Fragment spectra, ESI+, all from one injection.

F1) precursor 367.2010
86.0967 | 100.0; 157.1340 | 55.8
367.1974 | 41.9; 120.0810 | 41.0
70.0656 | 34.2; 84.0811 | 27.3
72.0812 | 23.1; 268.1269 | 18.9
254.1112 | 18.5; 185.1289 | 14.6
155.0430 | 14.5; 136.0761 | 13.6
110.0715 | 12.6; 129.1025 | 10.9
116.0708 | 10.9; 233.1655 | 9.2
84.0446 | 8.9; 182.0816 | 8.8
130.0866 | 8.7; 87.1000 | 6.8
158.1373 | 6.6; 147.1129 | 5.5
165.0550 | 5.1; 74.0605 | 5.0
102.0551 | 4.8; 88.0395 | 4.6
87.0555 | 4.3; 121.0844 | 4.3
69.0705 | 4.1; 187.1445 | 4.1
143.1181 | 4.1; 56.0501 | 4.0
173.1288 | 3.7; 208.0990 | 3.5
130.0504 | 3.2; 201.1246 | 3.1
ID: Ion formula probably C14H31N4O5S+. This ion alone may not settle the call. Retention 1.8 min.
Peak formulas, by exact mass: 367.1974: C14H31N4O5S+ precursor; 187.1445: C9H19N2O2+; 185.1289: C9H17N2O2+; 182.0816: C9H12NO3+; 165.0550: C9H9O3+; 157.1340: C8H17N2O+; 147.1129: C6H15N2O2+; 143.1181: C7H15N2O+; 136.0761: C8H10NO+; 130.0866: C6H12NO2+; 129.1025: C6H13N2O+; 116.0708: C5H10NO2+; 110.0715: C5H8N3+; 102.0551: C4H8NO2+; 88.0395: C3H6NO2+; 87.0555: C3H7N2O+; 86.0967: C5H12N+; 84.0811: C5H10N+; 84.0446: C4H6NO+; 74.0605: C3H8NO+; 72.0812: C4H10N+; 70.0656: C4H8N+; 69.0705: C5H9+

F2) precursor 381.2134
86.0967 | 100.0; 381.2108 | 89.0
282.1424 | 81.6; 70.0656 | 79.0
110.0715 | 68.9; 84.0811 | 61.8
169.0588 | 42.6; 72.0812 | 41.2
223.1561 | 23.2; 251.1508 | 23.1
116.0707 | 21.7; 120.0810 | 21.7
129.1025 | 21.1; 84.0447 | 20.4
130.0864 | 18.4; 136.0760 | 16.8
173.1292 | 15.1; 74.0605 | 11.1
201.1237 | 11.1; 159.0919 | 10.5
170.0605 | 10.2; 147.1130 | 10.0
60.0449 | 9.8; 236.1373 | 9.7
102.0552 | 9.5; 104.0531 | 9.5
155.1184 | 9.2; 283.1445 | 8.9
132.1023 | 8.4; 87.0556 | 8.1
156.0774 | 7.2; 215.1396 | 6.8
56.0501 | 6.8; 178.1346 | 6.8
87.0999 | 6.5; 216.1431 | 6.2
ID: Ion C16H30N4NaO5+, likely [M+Na]+ of C16H30N4O5; structure open. Retention 1.8 min.
Peak formulas, by exact mass: 381.2108: C16H30N4NaO5+ precursor; 282.1424: C11H21N3NaO4+ (C5H9NO lost); 236.1373: C10H19N3NaO2+; 223.1561: C11H19N4O+; 215.1396: C10H19N2O3+; 201.1237: C9H17N2O3+; 178.1346: C10H16N3+; 173.1292: C8H17N2O2+; 169.0588: C5H10N2NaO3+; 159.0919: C10H11N2+; 156.0774: C6H10N3O2+; 155.1184: C8H15N2O+; 147.1130: C6H15N2O2+; 136.0760: C8H10NO+; 132.1023: C6H14NO2+; 130.0864: C6H12NO2+; 129.1025: C6H13N2O+; 116.0707: C5H10NO2+; 110.0715: C5H8N3+; 102.0552: C4H8NO2+; 87.0556: C3H7N2O+; 86.0967: C5H12N+; 84.0811: C5H10N+; 84.0447: C4H6NO+; 74.0605: C3H8NO+; 72.0812: C4H10N+; 70.0656: C4H8N+; 60.0449: C2H6NO+; 56.0501: C3H6N+
Structure candidates for C16H30N4O5 [M+Na]+, most likely first: 15% Ile-Gln-Val, CCC(C)C(N)C(=O)NC(CCC(N)=O)C(=O)NC(C(=O)O)C(C)C; 3% Leu-Gln-Val, CC(C)CC(N)C(=O)NC(CCC(N)=O)C(=O)NC(C(=O)O)C(C)C; 82% other

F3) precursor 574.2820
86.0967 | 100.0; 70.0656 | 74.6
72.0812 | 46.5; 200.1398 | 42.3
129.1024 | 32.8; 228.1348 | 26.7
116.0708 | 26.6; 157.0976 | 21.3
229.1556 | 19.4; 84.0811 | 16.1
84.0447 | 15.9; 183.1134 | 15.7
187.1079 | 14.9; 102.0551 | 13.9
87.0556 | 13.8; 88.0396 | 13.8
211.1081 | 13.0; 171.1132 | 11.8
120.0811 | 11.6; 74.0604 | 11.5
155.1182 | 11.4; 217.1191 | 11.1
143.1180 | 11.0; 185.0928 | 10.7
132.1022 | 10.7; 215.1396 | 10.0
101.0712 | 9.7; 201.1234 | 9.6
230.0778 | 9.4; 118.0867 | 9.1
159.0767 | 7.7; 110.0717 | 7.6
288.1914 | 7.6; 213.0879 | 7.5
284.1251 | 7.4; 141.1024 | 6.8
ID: Ion C23H40N7O10+, likely [M+H]+ of C23H39N7O10; structure open. Retention 1.8 min.
Peak formulas, by exact mass: 288.1914: C13H26N3O4+; 229.1556: C11H21N2O3+; 228.1348: C10H18N3O3+; 215.1396: C10H19N2O3+; 211.1081: C10H15N2O3+; 201.1234: C9H17N2O3+; 200.1398: C9H18N3O2+; 187.1079: C8H15N2O3+; 185.0928: C8H13N2O3+; 183.1134: C9H15N2O2+; 171.1132: C8H15N2O2+; 159.0767: C6H11N2O3+; 157.0976: C7H13N2O2+; 155.1182: C8H15N2O+; 143.1180: C7H15N2O+; 141.1024: C7H13N2O+; 132.1022: C6H14NO2+; 129.1024: C6H13N2O+; 118.0867: C5H12NO2+; 116.0708: C5H10NO2+; 110.0717: C5H8N3+; 102.0551: C4H8NO2+; 101.0712: C4H9N2O+; 88.0396: C3H6NO2+; 87.0556: C3H7N2O+; 86.0967: C5H12N+; 84.0811: C5H10N+; 84.0447: C4H6NO+; 74.0604: C3H8NO+; 72.0812: C4H10N+; 70.0656: C4H8N+

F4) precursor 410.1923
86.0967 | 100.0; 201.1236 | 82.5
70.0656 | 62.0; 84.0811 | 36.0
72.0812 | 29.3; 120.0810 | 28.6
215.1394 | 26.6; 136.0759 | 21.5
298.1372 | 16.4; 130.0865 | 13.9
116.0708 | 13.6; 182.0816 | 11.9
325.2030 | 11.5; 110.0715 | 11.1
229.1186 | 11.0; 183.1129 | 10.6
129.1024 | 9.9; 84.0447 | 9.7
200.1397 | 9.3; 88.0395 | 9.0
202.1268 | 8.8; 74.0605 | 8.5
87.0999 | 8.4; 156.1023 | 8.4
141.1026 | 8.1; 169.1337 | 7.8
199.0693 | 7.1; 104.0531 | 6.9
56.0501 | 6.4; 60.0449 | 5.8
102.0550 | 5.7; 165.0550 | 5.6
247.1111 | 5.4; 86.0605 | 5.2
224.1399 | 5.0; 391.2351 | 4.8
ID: [M+H]+ of C19H27N3O7; a weak lead is Asp-Ile-Tyr, CCC(C)C(NC(=O)C(N)CC(=O)O)C(=O)NC(Cc1ccc(O)cc1)C(=O)O or something close to it. Likely class: Polypeptides. Retention 1.8 min.
Peak formulas, by exact mass: 247.1111: C18H15O+; 229.1186: C10H17N2O4+; 224.1399: C11H18N3O2+; 215.1394: C10H19N2O3+; 201.1236: C9H17N2O3+; 200.1397: C9H18N3O2+; 183.1129: C9H15N2O2+; 182.0816: C9H12NO3+; 169.1337: C9H17N2O+; 165.0550: C9H9O3+; 156.1023: C8H14NO2+; 141.1026: C7H13N2O+; 136.0759: C8H10NO+; 130.0865: C6H12NO2+; 129.1024: C6H13N2O+; 116.0708: C5H10NO2+; 110.0715: C5H8N3+; 102.0550: C4H8NO2+; 88.0395: C3H6NO2+; 86.0967: C5H12N+; 86.0605: C4H8NO+; 84.0811: C5H10N+; 84.0447: C4H6NO+; 74.0605: C3H8NO+; 72.0812: C4H10N+; 70.0656: C4H8N+; 60.0449: C2H6NO+; 56.0501: C3H6N+
Structure candidates for C19H27N3O7 [M+H]+, most likely first: 32% Asp-Ile-Tyr, CCC(C)C(NC(=O)C(N)CC(=O)O)C(=O)NC(Cc1ccc(O)cc1)C(=O)O; 8% Asp-Leu-Tyr, CC(C)CC(NC(=O)C(N)CC(=O)O)C(=O)NC(Cc1ccc(O)cc1)C(=O)O; 60% other

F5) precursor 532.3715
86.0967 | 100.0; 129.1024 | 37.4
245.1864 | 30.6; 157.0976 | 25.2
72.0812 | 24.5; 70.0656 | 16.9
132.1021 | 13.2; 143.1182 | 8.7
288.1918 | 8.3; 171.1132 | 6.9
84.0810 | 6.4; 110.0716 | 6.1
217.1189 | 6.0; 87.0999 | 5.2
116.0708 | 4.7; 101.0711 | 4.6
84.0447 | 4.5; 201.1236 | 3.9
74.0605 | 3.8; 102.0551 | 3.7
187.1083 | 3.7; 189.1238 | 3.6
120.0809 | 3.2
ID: Small ions: 86.0967 C5H12N+, 84.0810 C5H10N+, 72.0812 C4H10N+, 70.0656 C4H8N+. Formula: undetermined. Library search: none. Retention 1.8 min.

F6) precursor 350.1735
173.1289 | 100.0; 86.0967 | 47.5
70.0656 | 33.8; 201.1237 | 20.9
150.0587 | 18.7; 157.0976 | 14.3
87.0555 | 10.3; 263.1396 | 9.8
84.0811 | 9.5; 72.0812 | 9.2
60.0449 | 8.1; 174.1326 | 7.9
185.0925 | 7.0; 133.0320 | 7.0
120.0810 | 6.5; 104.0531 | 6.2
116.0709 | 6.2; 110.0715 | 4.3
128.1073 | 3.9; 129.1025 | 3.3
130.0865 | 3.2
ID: Ion C14H28N3O5S+, likely [M+H]+ of C14H27N3O5S; structure open. Retention 1.9 min.
Peak formulas, by exact mass: 263.1396: C14H19N2O3+ (H9NO2S lost); 201.1237: C9H17N2O3+; 185.0925: C8H13N2O3+; 173.1289: C8H17N2O2+; 157.0976: C7H13N2O2+; 150.0587: C5H12NO2S+; 133.0320: C5H9O2S+; 116.0709: C5H10NO2+; 110.0715: C5H8N3+; 104.0531: C4H10NS+; 87.0555: C3H7N2O+; 86.0967: C5H12N+; 84.0811: C5H10N+; 72.0812: C4H10N+; 70.0656: C4H8N+; 60.0449: C2H6NO+
Structure candidates for C14H27N3O5S [M+H]+, most likely first: 30% Ser-Ile-Met, CCC(C)C(NC(=O)C(N)CO)C(=O)NC(CCSC)C(=O)O; 16% Ser-Leu-Met, CSCCC(NC(=O)C(CC(C)C)NC(=O)C(N)CO)C(=O)O; 54% other

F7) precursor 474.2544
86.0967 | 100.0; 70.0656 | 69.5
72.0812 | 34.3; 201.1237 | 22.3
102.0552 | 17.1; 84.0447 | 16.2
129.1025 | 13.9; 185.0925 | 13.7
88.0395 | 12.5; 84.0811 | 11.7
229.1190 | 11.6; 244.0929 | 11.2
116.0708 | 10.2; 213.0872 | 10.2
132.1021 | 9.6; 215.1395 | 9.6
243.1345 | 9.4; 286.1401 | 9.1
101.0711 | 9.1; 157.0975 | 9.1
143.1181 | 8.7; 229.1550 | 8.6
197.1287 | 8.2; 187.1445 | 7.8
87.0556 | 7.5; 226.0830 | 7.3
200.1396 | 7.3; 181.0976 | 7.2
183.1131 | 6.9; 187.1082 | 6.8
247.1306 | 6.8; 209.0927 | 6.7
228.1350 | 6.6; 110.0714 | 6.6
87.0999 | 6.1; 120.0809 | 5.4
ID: Ion C20H36N5O8+, likely [M+H]+ of C20H35N5O8; structure open. A better scan would help confirm this. Retention 1.9 min.
Peak formulas, by exact mass: 286.1401: C12H20N3O5+; 247.1306: C10H19N2O5+; 244.0929: C9H14N3O5+; 243.1345: C11H19N2O4+; 229.1550: C11H21N2O3+; 229.1190: C10H17N2O4+; 228.1350: C10H18N3O3+; 226.0830: C9H12N3O4+; 215.1395: C10H19N2O3+; 213.0872: C9H13N2O4+; 209.0927: C10H13N2O3+; 201.1237: C9H17N2O3+; 200.1396: C9H18N3O2+; 197.1287: C10H17N2O2+; 187.1445: C9H19N2O2+; 187.1082: C8H15N2O3+; 185.0925: C8H13N2O3+; 183.1131: C9H15N2O2+; 181.0976: C9H13N2O2+; 157.0975: C7H13N2O2+; 143.1181: C7H15N2O+; 132.1021: C6H14NO2+; 129.1025: C6H13N2O+; 116.0708: C5H10NO2+; 110.0714: C5H8N3+; 102.0552: C4H8NO2+; 101.0711: C4H9N2O+; 88.0395: C3H6NO2+; 87.0556: C3H7N2O+; 86.0967: C5H12N+; 84.0811: C5H10N+; 84.0447: C4H6NO+; 72.0812: C4H10N+; 70.0656: C4H8N+

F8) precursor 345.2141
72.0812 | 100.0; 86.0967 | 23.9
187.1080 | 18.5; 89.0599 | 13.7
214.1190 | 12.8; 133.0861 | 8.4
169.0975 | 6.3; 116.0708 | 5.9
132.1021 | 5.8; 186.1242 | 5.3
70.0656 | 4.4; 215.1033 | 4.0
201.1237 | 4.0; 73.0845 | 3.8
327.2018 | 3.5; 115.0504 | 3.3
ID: Ion C15H29N4O5+, likely [M+H]+ of C15H28N4O5; structure open. Retention 1.9 min.
Peak formulas, by exact mass: 214.1190: C9H16N3O3+; 187.1080: C8H15N2O3+; 186.1242: C8H16N3O2+; 169.0975: C8H13N2O2+; 133.0861: C6H13O3+; 132.1021: C6H14NO2+; 116.0708: C5H10NO2+; 89.0599: C4H9O2+; 86.0967: C5H12N+; 72.0812: C4H10N+; 70.0656: C4H8N+
Structure candidates for C15H28N4O5 [M+H]+, most likely first: 19% Val-Asn-Ile, CCC(C)C(NC(=O)C(CC(N)=O)NC(=O)C(N)C(C)C)C(=O)O; 5% Val-Asn-Leu, CC(C)CC(NC(=O)C(CC(N)=O)NC(=O)C(N)C(C)C)C(=O)O; 76% other

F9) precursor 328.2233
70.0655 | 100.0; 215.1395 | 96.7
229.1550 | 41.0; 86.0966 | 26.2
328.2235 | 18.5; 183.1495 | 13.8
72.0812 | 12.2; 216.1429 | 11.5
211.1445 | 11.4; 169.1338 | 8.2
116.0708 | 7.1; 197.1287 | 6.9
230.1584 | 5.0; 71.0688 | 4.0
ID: [M+H]+ of C16H29N3O4; a weak lead is CCC(C)C(NC(=O)C1CCCN1C(=O)C(N)C(C)C)C(=O)O or something close to it. Likely class: Carboxylic acids and derivatives. Retention 1.9 min.
Peak formulas, by exact mass: 328.2235: C16H30N3O4+ precursor; 229.1550: C11H21N2O3+ (C5H9NO lost); 215.1395: C10H19N2O3+; 211.1445: C11H19N2O2+; 197.1287: C10H17N2O2+; 183.1495: C10H19N2O+; 169.1338: C9H17N2O+; 116.0708: C5H10NO2+; 86.0966: C5H12N+; 72.0812: C4H10N+; 70.0655: C4H8N+
Structure candidates for C16H29N3O4 [M+H]+, most likely first: 28% Ile-Pro-Val, CCC(C)C(N)C(=O)N1CCCC1C(=O)NC(C(=O)O)C(C)C; 10% Leu-Pro-Val, CC(C)CC(N)C(=O)N1CCCC1C(=O)NC(C(=O)O)C(C)C; 3% CCC(C)C(NC(=O)C1CCCN1C(=O)C(N)C(C)C)C(=O)O; 59% other

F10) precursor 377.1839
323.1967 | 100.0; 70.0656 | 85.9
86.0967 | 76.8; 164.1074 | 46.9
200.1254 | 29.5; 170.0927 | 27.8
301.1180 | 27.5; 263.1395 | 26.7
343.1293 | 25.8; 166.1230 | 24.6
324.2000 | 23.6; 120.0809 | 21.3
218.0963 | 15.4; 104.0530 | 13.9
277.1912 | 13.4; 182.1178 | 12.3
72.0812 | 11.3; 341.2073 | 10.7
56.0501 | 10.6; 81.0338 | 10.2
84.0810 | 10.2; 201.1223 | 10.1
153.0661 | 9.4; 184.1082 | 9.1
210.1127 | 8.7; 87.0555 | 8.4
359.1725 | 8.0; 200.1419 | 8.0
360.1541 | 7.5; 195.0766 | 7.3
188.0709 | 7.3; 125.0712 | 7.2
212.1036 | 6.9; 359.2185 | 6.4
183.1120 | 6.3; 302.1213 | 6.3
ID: Ion C15H29N4O5S+, likely [M+H]+ of C15H28N4O5S; structure open. A better scan would help confirm this. Retention 1.9 min.
Peak formulas, by exact mass: 263.1395: C14H19N2O3+; 218.0963: C8H16N3O2S+; 212.1036: C9H14N3O3+; 210.1127: C11H16NO3+; 195.0766: C9H11N2O3+; 188.0709: C11H10NO2+; 184.1082: C8H14N3O2+; 183.1120: C9H15N2O2+; 182.1178: C10H16NO2+; 170.0927: C7H12N3O2+; 166.1230: C10H16NO+; 164.1074: C10H14NO+; 153.0661: C7H9N2O2+; 125.0712: C6H9N2O+; 104.0530: C4H10NS+; 87.0555: C3H7N2O+; 86.0967: C5H12N+; 84.0810: C5H10N+; 81.0338: C5H5O+; 72.0812: C4H10N+; 70.0656: C4H8N+; 56.0501: C3H6N+

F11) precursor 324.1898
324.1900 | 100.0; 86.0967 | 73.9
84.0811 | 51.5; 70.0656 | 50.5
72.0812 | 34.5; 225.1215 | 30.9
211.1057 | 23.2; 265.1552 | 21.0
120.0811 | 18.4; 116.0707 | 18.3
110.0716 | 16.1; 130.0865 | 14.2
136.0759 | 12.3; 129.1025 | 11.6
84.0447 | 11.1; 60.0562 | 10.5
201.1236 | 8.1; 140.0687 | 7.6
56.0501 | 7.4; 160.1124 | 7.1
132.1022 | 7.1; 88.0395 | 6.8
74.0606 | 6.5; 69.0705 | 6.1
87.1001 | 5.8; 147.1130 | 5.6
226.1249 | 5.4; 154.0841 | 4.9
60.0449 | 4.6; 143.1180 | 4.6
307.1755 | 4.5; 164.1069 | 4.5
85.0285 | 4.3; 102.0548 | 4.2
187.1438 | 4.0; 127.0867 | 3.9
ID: Ion C14H27N3NaO4+, likely [M+Na]+ of C14H27N3O4; structure open. Retention 1.9 min.
Peak formulas, by exact mass: 324.1900: C14H27N3NaO4+ precursor; 265.1552: C14H21N2O3+ (H6NNaO lost); 225.1215: C9H18N2NaO3+ (C5H9NO lost); 211.1057: C8H16N2NaO3+; 201.1236: C9H17N2O3+; 187.1438: C9H19N2O2+; 164.1069: C10H14NO+; 160.1124: C11H14N+; 154.0841: C6H13NNaO2+; 147.1130: C6H15N2O2+; 143.1180: C7H15N2O+; 140.0687: C5H11NNaO2+; 136.0759: C8H10NO+; 132.1022: C6H14NO2+; 130.0865: C6H12NO2+; 129.1025: C6H13N2O+; 127.0867: C6H11N2O+; 116.0707: C5H10NO2+; 110.0716: C5H8N3+; 102.0548: C4H8NO2+; 88.0395: C3H6NO2+; 86.0967: C5H12N+; 85.0285: C4H5O2+; 84.0811: C5H10N+; 84.0447: C4H6NO+; 74.0606: C3H8NO+; 72.0812: C4H10N+; 70.0656: C4H8N+; 69.0705: C5H9+; 60.0449: C2H6NO+; 56.0501: C3H6N+

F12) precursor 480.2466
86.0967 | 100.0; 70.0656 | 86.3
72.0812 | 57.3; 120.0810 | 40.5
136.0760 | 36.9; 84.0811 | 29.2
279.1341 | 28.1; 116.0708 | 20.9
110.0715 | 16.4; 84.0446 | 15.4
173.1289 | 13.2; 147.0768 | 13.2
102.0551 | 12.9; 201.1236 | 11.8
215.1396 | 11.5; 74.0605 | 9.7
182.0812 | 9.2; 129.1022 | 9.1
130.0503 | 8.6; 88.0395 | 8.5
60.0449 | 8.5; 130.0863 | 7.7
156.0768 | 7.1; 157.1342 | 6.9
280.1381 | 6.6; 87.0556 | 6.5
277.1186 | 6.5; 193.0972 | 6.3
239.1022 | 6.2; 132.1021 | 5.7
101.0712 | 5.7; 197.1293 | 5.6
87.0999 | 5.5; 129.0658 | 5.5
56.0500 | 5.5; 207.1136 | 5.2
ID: Small ions: 157.1342 C8H17N2O+, 156.0768 C6H10N3O2+, 130.0503 C5H8NO3+, 129.0658 C5H9N2O2+, 116.0708 C5H10NO2+, 102.0551 C4H8NO2+, 101.0712 C4H9N2O+, 88.0395 C3H6NO2+, 87.0556 C3H7N2O+, 86.0967 C5H12N+, 84.0811 C5H10N+, 84.0446 C4H6NO+, 74.0605 C3H8NO+, 72.0812 C4H10N+, 70.0656 C4H8N+, 60.0449 C2H6NO+, 56.0500 C3H6N+. Formula: undetermined. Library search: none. Retention 1.9 min.

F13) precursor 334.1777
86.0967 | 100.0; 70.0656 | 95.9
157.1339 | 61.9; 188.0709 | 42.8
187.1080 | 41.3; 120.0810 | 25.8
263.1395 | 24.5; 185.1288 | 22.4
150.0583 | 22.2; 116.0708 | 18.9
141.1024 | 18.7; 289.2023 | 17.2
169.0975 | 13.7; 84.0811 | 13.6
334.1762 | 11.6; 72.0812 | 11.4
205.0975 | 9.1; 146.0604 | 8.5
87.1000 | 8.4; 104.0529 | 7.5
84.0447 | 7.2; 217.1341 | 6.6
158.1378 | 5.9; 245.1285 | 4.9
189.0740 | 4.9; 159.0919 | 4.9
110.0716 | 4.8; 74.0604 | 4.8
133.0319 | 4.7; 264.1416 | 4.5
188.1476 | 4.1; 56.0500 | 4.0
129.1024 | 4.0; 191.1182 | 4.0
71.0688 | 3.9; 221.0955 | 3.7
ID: Ion formula probably C17H24N3O4+. Retention 1.9 min.
Peak formulas, by exact mass: 334.1762: C17H24N3O4+ precursor; 263.1395: C14H19N2O3+ (C3H5NO lost); 245.1285: C14H17N2O2+ (C3H7NO2 lost); 217.1341: C13H17N2O+; 205.0975: C11H13N2O2+; 188.0709: C11H10NO2+; 187.1080: C8H15N2O3+; 185.1288: C9H17N2O2+; 169.0975: C8H13N2O2+; 159.0919: C10H11N2+; 157.1339: C8H17N2O+; 146.0604: C9H8NO+; 141.1024: C7H13N2O+; 116.0708: C5H10NO2+; 110.0716: C5H8N3+; 86.0967: C5H12N+; 84.0811: C5H10N+; 84.0447: C4H6NO+; 74.0604: C3H8NO+; 72.0812: C4H10N+; 70.0656: C4H8N+

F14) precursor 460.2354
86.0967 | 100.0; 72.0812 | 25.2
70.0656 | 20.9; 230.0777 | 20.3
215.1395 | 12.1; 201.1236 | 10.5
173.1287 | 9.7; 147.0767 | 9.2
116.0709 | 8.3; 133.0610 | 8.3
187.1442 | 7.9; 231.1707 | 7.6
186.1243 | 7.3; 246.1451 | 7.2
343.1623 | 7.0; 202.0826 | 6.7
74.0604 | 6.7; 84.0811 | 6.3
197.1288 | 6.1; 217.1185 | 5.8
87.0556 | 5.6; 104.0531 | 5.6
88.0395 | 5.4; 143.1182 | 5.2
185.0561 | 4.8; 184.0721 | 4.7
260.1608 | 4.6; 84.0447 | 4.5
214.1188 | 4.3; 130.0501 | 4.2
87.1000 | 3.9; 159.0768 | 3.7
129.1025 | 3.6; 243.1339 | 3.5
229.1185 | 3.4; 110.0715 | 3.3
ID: Small ions: 147.0767 C5H11N2O3+, 116.0709 C5H10NO2+, 88.0395 C3H6NO2+, 87.0556 C3H7N2O+, 86.0967 C5H12N+, 84.0811 C5H10N+, 74.0604 C3H8NO+, 72.0812 C4H10N+, 70.0656 C4H8N+. Formula: undetermined. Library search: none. Retention 1.9 min.

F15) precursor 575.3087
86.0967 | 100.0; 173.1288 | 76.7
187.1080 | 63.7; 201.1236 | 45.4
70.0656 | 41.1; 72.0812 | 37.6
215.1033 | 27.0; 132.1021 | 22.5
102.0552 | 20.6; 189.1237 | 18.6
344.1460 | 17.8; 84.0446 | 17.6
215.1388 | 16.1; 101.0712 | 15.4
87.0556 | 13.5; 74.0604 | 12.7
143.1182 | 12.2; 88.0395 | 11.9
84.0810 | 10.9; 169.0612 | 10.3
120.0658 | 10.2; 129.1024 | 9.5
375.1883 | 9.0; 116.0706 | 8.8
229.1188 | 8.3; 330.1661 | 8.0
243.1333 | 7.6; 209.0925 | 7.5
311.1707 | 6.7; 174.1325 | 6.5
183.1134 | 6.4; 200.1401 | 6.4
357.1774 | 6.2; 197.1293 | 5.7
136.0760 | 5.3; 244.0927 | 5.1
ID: Small ions: 116.0706 C5H10NO2+, 102.0552 C4H8NO2+, 101.0712 C4H9N2O+, 88.0395 C3H6NO2+, 87.0556 C3H7N2O+, 86.0967 C5H12N+, 84.0810 C5H10N+, 84.0446 C4H6NO+, 74.0604 C3H8NO+, 72.0812 C4H10N+, 70.0656 C4H8N+. Formula: undetermined. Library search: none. Retention 1.9 min.

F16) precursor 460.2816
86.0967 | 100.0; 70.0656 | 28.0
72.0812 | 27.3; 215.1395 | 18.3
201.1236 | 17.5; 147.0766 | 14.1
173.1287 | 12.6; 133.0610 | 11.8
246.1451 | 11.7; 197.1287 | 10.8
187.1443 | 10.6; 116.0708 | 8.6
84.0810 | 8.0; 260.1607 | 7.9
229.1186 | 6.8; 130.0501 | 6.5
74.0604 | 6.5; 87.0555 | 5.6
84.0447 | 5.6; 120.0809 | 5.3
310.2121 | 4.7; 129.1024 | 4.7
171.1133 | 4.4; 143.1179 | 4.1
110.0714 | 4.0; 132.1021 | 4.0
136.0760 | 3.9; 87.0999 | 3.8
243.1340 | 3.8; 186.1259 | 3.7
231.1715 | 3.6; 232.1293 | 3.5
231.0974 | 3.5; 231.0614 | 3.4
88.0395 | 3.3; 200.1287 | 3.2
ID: Small ions: 147.0766 C5H11N2O3+, 130.0501 C5H8NO3+, 116.0708 C5H10NO2+, 87.0555 C3H7N2O+, 86.0967 C5H12N+, 84.0810 C5H10N+, 84.0447 C4H6NO+, 74.0604 C3H8NO+, 72.0812 C4H10N+, 70.0656 C4H8N+. Formula candidates: C25H38N3O5+ 0.16. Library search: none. Retention 1.9 min.

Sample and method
Source: Mus musculus
MS platform: QExactive
Sample metadata: time: 1 week; material: feces; strain: DBA/2J
Title: Mouse Paroxetine administration
Keywords: fecal metabolome, paroxetine, mouse
